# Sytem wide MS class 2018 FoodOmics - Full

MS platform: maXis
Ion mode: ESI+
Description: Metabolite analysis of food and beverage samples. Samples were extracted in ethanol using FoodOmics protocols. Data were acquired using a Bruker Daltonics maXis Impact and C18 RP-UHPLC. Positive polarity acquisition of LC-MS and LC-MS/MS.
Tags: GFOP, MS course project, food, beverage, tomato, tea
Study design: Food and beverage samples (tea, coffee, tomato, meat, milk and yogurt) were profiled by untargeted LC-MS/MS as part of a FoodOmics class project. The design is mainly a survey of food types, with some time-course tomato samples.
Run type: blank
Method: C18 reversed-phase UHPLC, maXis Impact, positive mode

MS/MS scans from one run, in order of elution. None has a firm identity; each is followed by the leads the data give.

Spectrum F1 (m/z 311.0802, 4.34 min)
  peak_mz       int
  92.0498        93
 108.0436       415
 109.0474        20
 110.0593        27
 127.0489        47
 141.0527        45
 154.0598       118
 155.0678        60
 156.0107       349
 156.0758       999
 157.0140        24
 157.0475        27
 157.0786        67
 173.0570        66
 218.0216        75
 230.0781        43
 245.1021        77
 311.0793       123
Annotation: Likely Sulfadimethoxine, COc1cc(NS(=O)(=O)c2ccc(N)cc2)nc(OC)n1 (C12H14N4O4S, [M+H]+). Class: Benzene and substituted derivatives.
Chance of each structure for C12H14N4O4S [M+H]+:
- Sulfadimethoxine, COc1cc(NS(=O)(=O)c2ccc(N)cc2)nc(OC)n1 79%
- sulphamoprine, COc1cc(OC)nc(NS(=O)(=O)c2ccc(N)cc2)n1 9%
- Sulfadoxine, COc1ncnc(NS(=O)(=O)c2ccc(N)cc2)c1OC 5%
- none of these 7%

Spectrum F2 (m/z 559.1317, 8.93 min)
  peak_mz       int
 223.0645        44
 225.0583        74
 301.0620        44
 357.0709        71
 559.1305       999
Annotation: Likely siloxane background ion. A better scan would help confirm this.

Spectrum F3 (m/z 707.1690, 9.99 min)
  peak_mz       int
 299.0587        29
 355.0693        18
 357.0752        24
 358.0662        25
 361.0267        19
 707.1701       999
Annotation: Likely siloxane background ion. A better scan would help confirm this.

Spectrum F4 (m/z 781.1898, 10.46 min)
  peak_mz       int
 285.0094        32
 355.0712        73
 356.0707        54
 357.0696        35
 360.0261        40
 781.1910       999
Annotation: Likely siloxane background ion. A better scan would help confirm this.

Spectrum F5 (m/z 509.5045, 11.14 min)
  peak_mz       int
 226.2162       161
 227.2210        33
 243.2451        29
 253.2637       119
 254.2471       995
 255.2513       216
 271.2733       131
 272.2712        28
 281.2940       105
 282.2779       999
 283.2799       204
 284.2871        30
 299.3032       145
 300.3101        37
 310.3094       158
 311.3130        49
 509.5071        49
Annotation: Tentatively N-[2-(tetradecanoylamino)ethyl]hexadecanamide, CCCCCCCCCCCCCCCC(=O)NCCNC(=O)CCCCCCCCCCCCC or a related isomer (C32H64N2O2, [M+H]+). Class: Fatty Acyls.
Chance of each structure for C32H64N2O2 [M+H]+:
- N-[2-(tetradecanoylamino)ethyl]hexadecanamide, CCCCCCCCCCCCCCCC(=O)NCCNC(=O)CCCCCCCCCCCCC 50%
- none of these 50%

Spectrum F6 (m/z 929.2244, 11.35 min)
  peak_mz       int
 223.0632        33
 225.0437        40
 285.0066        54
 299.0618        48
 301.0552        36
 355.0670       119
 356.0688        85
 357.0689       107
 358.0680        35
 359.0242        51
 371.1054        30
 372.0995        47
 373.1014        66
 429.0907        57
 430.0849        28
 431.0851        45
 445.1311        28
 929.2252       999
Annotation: Likely siloxane background ion.

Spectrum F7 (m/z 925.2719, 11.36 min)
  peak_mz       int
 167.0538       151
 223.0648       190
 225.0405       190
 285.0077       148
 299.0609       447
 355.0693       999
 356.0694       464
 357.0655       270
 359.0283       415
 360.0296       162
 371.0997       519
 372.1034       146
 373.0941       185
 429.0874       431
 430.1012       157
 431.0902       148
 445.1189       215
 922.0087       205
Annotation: Likely siloxane background ion.

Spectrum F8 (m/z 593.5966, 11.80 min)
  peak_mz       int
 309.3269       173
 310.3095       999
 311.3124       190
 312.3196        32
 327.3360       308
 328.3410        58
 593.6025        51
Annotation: [M+H]+ of C38H76N2O2; probably CCCCCCCCCCCCCCCCCC(=O)NCCNC(=O)CCCCCCCCCCCCCCCCC or a near isomer. Class: Fatty Acyls.
Chance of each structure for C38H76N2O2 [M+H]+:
- CCCCCCCCCCCCCCCCCC(=O)NCCNC(=O)CCCCCCCCCCCCCCCCC 75%
- none of these 25%

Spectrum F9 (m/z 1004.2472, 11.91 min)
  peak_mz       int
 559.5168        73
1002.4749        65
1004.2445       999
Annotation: Likely siloxane background ion. A better scan would help confirm this.

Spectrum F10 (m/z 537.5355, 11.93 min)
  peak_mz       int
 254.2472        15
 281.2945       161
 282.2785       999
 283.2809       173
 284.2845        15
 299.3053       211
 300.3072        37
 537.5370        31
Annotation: Tentatively N-[2-(hexadecanoylamino)ethyl]hexadecanamide, CCCCCCCCCCCCCCCC(=O)NCCNC(=O)CCCCCCCCCCCCCCC or a related isomer (C34H68N2O2, [M+H]+). Class: Fatty Acyls.
Chance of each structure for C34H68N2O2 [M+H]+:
- N-[2-(hexadecanoylamino)ethyl]hexadecanamide, CCCCCCCCCCCCCCCC(=O)NCCNC(=O)CCCCCCCCCCCCCCC 68%
- none of these 32%

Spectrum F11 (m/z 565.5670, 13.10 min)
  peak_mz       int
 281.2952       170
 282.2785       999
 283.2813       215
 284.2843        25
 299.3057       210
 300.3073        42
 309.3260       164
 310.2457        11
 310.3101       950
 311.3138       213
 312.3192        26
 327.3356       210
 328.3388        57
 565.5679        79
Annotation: Tentatively N-[2-(hexadecanoylamino)ethyl]octadecanamide, CCCCCCCCCCCCCCCCCC(=O)NCCNC(=O)CCCCCCCCCCCCCCC or a related isomer (C36H72N2O2, [M+H]+). Class: Fatty Acyls.
Chance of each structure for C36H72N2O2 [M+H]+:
- N-[2-(hexadecanoylamino)ethyl]octadecanamide, CCCCCCCCCCCCCCCCCC(=O)NCCNC(=O)CCCCCCCCCCCCCCC 63%
- none of these 37%

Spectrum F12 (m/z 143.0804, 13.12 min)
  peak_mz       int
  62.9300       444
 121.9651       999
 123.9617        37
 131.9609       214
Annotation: Tentative composition C6H11N2O2+. Some main peaks are unassigned, so the spectrum may be mixed.

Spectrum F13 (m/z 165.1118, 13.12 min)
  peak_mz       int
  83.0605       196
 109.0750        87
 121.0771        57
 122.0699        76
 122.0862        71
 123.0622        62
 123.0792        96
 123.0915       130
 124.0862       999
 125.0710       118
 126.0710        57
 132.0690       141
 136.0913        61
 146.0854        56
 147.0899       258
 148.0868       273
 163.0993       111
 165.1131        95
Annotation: No formula scored well. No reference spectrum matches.

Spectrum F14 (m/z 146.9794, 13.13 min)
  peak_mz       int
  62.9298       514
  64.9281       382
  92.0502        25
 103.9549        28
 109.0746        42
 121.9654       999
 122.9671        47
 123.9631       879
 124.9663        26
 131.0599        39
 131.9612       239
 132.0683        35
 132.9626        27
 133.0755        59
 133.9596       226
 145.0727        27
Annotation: Likely inorganic or metal-containing ion.

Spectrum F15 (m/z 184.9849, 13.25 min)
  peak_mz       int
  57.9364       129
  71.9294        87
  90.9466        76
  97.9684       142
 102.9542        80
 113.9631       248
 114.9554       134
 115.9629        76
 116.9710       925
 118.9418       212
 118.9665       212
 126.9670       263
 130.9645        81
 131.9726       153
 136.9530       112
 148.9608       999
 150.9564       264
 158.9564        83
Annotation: Likely inorganic or metal-containing ion.

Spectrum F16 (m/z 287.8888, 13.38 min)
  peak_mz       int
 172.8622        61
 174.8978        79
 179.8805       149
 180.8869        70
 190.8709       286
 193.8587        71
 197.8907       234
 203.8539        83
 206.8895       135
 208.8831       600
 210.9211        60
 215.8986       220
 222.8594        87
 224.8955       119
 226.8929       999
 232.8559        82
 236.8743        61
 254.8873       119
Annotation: Likely inorganic or metal-containing ion.
